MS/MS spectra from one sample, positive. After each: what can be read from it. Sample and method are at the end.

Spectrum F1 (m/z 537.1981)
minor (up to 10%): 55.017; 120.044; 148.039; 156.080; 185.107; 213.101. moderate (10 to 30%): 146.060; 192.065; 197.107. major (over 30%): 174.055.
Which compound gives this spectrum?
The ion is C27H29N4O8+. A better scan would help confirm this. tR 6.3 min.
Assigned peaks: 213.101 C13H13N2O+ | 197.107 C13H13N2+ | 192.065 C10H10NO3+ | 185.107 C12H13N2+ | 174.055 C10H8NO2+ | 156.080 C11H10N+ | 148.039 C8H6NO2+ | 146.060 C9H8NO+ | 120.044 C7H6NO+

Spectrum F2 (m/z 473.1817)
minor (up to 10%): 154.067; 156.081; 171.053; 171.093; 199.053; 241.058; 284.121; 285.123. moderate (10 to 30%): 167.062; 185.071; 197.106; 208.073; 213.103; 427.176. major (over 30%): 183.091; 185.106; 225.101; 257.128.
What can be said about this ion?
Ion formula probably C26H25N4O5+. This ion alone may not settle the call. tR 6.3 min.
Assigned peaks: 427.176 C25H23N4O3+ | 285.123 C16H17N2O3+ | 257.128 C15H17N2O2+ | 213.103 C13H13N2O+ | 208.073 C11H12O4+• | 185.071 C11H9N2O+ | 183.091 C12H11N2+ | 156.081 C11H10N+

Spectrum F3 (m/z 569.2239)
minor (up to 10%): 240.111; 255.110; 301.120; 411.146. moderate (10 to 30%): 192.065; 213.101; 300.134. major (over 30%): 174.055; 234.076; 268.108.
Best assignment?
Candidate ion formulas, none certain: C28H33N4O9+ 0.11. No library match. tR 6.3 min.

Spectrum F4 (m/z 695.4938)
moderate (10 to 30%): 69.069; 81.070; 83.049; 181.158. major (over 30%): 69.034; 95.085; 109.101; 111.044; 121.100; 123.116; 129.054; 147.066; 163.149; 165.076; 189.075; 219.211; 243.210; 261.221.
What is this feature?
Fragments with one fitting formula: 165.076 C6H13O5+, 147.066 C7H7N4+, 111.044 C6H7O2+, 109.101 C8H13+, 95.085 C7H11+, 83.049 C5H7O+, 81.070 C6H9+, 69.034 C4H5O+. No formula scored well. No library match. tR 6.4 min.

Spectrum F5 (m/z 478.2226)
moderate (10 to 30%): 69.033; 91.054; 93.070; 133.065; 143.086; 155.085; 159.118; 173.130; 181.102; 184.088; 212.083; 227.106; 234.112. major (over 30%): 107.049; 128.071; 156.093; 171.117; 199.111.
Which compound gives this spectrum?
Ion formula probably C28H32NO6+. A better scan would help confirm this. tR 6.4 min.
Assigned peaks: 234.112 C13H16NO3+ | 227.106 C15H15O2+ | 212.083 C14H12O2+• | 199.111 C14H15O+ | 184.088 C13H12O+• | 181.102 C14H13+ | 171.117 C13H15+ | 156.093 C12H12+• | 155.085 C12H11+ | 143.086 C11H11+ | 133.065 C9H9O+ | 128.071 C6H10NO2+ | 107.049 C7H7O+ | 93.070 C7H9+ | 91.054 C7H7+ | 69.033 C4H5O+

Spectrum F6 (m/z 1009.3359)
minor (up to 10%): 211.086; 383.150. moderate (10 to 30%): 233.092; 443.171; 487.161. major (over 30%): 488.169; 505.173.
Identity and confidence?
C52H49N8O14+; most likely C26H24N4O7 as [2M+H]+. No structure assigned. Likely class: Carboxylic acids and derivatives. This ion alone may not settle the call. tR 6.5 min.
Assigned peaks: 488.169 C28H26NO7+ | 383.150 C23H19N4O2+ | 233.092 C12H13N2O3+ | 211.086 C13H11N2O+

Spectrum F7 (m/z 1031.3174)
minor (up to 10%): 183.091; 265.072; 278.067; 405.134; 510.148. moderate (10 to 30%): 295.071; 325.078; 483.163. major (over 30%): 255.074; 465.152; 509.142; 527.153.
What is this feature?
C52H48N8NaO14+; most likely C26H24N4O7 as [2M+Na]+. No structure assigned. Likely class: Carboxylic acids and derivatives. This ion alone may not settle the call. tR 6.5 min.
Assigned peaks: 278.067 C14H8N5O2+ | 265.072 C14H9N4O2+ | 183.091 C12H11N2+

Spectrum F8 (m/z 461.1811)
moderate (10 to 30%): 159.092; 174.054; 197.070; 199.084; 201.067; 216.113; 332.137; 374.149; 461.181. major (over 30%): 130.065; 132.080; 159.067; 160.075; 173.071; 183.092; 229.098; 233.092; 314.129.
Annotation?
Ion formula probably C25H25N4O5+. tR 6.5 min.
Assigned peaks: 461.181 C25H25N4O5+ (precursor) | 374.149 C22H20N3O3+ | 332.137 C17H20N2O5+• | 314.129 C20H16N3O+ | 233.092 C12H13N2O3+ | 229.098 C13H13N2O2+ | 216.113 C12H14N3O+ | 199.084 C9H13NO4+• | 197.070 C12H9N2O+ | 183.092 C12H11N2+ | 174.054 C10H8NO2+ | 173.071 C10H9N2O+ | 160.075 C10H10NO+ | 159.092 C10H11N2+ | 159.067 C10H9NO+• | 132.080 C9H10N+ | 130.065 C9H8N+
Chance of each structure for C25H24N4O5 [M+H]+: CC(=O)OC(C)c1nc2ccccc2c(=O)n1C1CC2(OC1=O)c1cccnc1N1CCCC12 (in silico) 0.15 | something else 0.85

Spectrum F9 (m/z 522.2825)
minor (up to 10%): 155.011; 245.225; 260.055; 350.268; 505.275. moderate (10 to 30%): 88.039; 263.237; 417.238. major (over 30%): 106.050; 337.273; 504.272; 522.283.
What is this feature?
Probably LPS 18:2, C24H44NO9P, as [M+H]+. tR 6.6 min.
Assigned peaks: 522.283 C24H45NO9P+ (precursor) | 504.272 C24H43NO8P+ | 350.268 C21H36NO3+ | 337.273 C21H37O3+ | 263.237 C18H31O+ | 260.055 C13H10NO5+ | 155.011 C3H8O5P+ | 106.050 C3H8NO3+ | 88.039 C3H6NO2+

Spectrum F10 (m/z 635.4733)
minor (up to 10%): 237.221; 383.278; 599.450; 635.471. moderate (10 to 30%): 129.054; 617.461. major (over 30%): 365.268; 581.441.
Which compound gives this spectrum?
Neutral losses: 3 H2O to 581.441. Fragments with one fitting formula: 129.054 C6H9O3+. No formula scored well. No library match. tR 6.6 min.

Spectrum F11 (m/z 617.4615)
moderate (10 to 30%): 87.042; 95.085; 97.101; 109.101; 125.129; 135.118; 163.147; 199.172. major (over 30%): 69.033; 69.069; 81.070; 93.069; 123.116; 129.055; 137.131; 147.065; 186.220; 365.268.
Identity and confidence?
Fragments with one fitting formula: 147.065 C6H11O4+, 129.055 C6H9O3+, 123.116 C9H15+, 109.101 C8H13+, 97.101 C7H13+, 81.070 C6H9+. No formula scored well. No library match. tR 6.7 min.

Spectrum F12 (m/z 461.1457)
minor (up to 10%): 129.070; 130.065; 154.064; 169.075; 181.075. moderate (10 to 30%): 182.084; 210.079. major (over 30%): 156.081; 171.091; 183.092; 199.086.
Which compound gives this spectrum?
C24H21N4O6+; most likely C24H20N4O6 as [M+H]+. No structure assigned. Likely class: Carboxylic acids and derivatives. tR 6.7 min.
Assigned peaks: 210.079 C13H10N2O+• | 199.086 C12H11N2O+ | 183.092 C12H11N2+ | 182.084 C12H10N2+• | 181.075 C12H9N2+ | 171.091 C11H11N2+ | 169.075 C11H9N2+ | 156.081 C11H10N+ | 130.065 C9H8N+ | 129.070 C10H9+
Chance of each structure for C24H20N4O6 [M+H]+: CC(=O)ON1C(C)C(=O)N2c3ccccc3C3(CC(n4cnc5ccccc5c4=O)C(=O)O3)C21 0.12 | CC(=O)c1nc2ccccc2c(=O)n1C1CC2(OC1=O)c1ccccc1N1C(=O)C(C)N(O)C12 (in silico) 0.05 | something else 0.83

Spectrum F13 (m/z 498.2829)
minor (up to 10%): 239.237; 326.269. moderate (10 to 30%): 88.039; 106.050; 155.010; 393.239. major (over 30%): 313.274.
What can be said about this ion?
Tentatively the lipid LPS 16:0 (C22H44NO9P, [M+H]+). tR 6.7 min.
Assigned peaks: 393.239 C19H38O6P+ | 326.269 C19H36NO3+ | 313.274 C19H37O3+ | 239.237 C16H31O+ | 155.010 C3H8O5P+ | 106.050 C3H8NO3+ | 88.039 C3H6NO2+

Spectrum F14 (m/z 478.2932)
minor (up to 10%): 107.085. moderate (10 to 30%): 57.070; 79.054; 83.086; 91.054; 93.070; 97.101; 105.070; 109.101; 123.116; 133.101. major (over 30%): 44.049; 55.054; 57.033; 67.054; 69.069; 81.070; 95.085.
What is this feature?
C23H45NO7P+; most likely C23H44NO7P as [M+H]+. No structure assigned. Likely class: Glycerophospholipids. tR 6.8 min.
Assigned peaks: 133.101 C10H13+ | 123.116 C9H15+ | 109.101 C8H13+ | 107.085 C8H11+ | 105.070 C8H9+ | 97.101 C7H13+ | 95.085 C7H11+ | 93.070 C7H9+ | 91.054 C7H7+ | 83.086 C6H11+ | 81.070 C6H9+ | 79.054 C6H7+ | 69.069 C5H9+ | 67.054 C5H7+ | 57.070 C4H9+ | 57.033 C3H5O+ | 55.054 C4H7+ | 44.049 C2H6N+

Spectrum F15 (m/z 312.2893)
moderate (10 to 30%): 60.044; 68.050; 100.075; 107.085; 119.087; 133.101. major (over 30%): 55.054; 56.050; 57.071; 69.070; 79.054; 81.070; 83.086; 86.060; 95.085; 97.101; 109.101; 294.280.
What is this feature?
Tentatively the lipid SPB 19:2;O2 (C19H37NO2, [M+H]+). tR 6.8 min.
Assigned peaks: 294.280 C19H36NO+ | 133.101 C10H13+ | 109.101 C8H13+ | 107.085 C8H11+ | 100.075 C5H10NO+ | 97.101 C7H13+ | 95.085 C7H11+ | 86.060 C4H8NO+ | 83.086 C6H11+ | 81.070 C6H9+ | 79.054 C6H7+ | 69.070 C5H9+ | 68.050 C4H6N+ | 60.044 C2H6NO+ | 57.071 C4H9+ | 56.050 C3H6N+ | 55.054 C4H7+

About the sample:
Species: Penicillium atrosanguineum
Mass spectrometer: 6545 Q-TOF LC/MS
Preparation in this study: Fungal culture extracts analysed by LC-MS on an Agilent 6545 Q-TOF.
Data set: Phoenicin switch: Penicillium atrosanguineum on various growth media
